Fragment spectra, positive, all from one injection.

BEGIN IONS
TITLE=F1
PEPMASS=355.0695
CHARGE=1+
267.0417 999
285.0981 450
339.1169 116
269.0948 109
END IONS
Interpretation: Reads as siloxane background ion. This scan alone may not settle the call. Estimated probability 0.93. It comes off at 12.0 min.

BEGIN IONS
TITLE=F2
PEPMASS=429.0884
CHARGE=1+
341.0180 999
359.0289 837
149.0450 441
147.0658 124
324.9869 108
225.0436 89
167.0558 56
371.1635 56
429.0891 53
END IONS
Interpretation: Reads as siloxane background ion. Estimated probability 0.95. It comes off at 12.1 min.

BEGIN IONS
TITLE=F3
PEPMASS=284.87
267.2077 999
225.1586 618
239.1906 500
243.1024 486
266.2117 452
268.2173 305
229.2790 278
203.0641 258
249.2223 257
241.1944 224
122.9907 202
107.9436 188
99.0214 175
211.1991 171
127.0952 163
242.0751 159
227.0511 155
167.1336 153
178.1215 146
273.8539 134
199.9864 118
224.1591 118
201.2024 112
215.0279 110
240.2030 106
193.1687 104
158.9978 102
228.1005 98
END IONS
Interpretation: Reads as inorganic or metal-containing ion. This scan alone may not settle the call. Estimated probability 0.78. It comes off at 12.7 min.

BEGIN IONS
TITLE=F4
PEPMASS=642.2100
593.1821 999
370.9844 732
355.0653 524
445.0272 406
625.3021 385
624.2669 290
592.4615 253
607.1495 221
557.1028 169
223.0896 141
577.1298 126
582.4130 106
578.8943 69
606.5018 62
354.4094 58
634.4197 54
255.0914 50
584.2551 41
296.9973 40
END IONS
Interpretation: Reads as siloxane background ion. This scan alone may not settle the call. Estimated probability 0.93. It comes off at 13.2 min.

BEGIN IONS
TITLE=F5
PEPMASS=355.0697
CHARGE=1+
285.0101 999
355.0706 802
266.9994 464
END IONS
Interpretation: Reads as siloxane background ion. Estimated probability 0.95. It comes off at 13.8 min.

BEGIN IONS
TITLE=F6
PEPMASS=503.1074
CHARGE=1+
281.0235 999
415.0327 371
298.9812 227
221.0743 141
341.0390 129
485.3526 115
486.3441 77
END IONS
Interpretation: Reads as siloxane background ion. This scan alone may not settle the call. Estimated probability 0.93. It comes off at 13.9 min.

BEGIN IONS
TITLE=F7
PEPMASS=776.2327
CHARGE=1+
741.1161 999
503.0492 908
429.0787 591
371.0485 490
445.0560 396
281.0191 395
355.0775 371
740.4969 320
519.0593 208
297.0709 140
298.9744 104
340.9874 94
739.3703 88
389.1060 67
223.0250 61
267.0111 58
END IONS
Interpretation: Reads as siloxane background ion. This scan alone may not settle the call. Estimated probability 0.93. It comes off at 13.9 min.

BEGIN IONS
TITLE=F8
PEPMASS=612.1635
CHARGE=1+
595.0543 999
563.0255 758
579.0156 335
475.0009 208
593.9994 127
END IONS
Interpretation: Reads as siloxane background ion. This scan alone may not settle the call. Estimated probability 0.93. It comes off at 14.1 min.

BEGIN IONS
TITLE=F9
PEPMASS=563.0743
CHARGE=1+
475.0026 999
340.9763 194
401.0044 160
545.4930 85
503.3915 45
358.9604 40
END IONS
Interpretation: Reads as siloxane background ion. This scan alone may not settle the call. Estimated probability 0.93. It comes off at 14.1 min.

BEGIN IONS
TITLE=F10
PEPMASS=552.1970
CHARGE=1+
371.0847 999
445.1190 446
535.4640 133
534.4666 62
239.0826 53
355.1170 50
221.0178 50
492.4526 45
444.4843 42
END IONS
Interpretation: Reads as siloxane background ion. This scan alone may not settle the call. Estimated probability 0.93. It comes off at 14.1 min.

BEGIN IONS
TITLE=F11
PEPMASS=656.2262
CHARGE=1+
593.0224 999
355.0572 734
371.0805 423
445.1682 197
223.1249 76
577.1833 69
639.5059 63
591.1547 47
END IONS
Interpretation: Reads as siloxane background ion. This scan alone may not settle the call. Estimated probability 0.93. It comes off at 14.2 min.

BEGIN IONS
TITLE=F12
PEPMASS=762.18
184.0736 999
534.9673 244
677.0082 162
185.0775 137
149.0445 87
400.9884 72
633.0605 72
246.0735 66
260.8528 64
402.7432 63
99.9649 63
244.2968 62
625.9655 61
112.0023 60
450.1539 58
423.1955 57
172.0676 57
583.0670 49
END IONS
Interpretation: Reads as siloxane background ion. This scan alone may not settle the call. Estimated probability 0.93. It comes off at 14.7 min.

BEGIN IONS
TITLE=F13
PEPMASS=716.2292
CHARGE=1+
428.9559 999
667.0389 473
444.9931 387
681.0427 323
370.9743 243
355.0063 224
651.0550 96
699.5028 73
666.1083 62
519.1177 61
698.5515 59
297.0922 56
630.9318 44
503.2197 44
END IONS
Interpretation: Reads as siloxane background ion. This scan alone may not settle the call. Estimated probability 0.93. It comes off at 15.3 min.

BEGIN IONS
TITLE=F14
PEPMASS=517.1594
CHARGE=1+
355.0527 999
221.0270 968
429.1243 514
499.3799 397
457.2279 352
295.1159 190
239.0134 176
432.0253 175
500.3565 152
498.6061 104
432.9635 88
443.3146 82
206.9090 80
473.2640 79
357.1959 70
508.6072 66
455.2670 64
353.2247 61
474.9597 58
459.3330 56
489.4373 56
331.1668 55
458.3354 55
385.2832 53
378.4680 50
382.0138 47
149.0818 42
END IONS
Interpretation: Reads as siloxane background ion. This scan alone may not settle the call. Estimated probability 0.93. It comes off at 15.6 min.

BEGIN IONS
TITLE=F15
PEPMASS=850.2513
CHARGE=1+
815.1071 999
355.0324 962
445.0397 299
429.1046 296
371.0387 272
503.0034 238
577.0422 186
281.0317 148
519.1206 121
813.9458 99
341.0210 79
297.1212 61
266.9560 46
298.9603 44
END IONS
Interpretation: Reads as siloxane background ion. This scan alone may not settle the call. Estimated probability 0.93. It comes off at 15.8 min.

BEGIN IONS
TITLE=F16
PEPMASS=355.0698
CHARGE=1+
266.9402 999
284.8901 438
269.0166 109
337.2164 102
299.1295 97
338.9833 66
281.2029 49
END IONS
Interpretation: Reads as siloxane background ion. This scan alone may not settle the call. Estimated probability 0.93. It comes off at 15.9 min.

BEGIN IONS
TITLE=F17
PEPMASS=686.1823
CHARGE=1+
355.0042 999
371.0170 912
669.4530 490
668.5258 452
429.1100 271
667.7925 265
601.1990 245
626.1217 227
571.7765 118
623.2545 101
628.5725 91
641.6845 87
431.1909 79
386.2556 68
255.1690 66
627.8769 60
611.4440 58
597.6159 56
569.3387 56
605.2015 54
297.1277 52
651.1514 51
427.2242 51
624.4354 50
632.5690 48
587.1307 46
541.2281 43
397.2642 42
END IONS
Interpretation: Reads as siloxane background ion. This scan alone may not settle the call. Estimated probability 0.93. It comes off at 16.2 min.

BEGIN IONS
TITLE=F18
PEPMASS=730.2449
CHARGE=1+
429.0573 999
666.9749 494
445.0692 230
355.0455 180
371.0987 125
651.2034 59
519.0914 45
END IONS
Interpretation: Reads as siloxane background ion. This scan alone may not settle the call. Estimated probability 0.93. It comes off at 16.3 min.

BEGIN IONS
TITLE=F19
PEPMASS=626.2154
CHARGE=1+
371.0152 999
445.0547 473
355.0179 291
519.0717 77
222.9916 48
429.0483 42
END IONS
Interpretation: Reads as siloxane background ion. This scan alone may not settle the call. Estimated probability 0.93. It comes off at 16.3 min.

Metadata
Acquired on: LTQ Velos ETD
Study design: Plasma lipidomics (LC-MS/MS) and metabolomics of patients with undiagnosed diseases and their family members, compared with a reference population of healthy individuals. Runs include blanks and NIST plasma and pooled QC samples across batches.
Sample: run type: blank; method: LC-MS/MS lipidomics, positive mode
Project: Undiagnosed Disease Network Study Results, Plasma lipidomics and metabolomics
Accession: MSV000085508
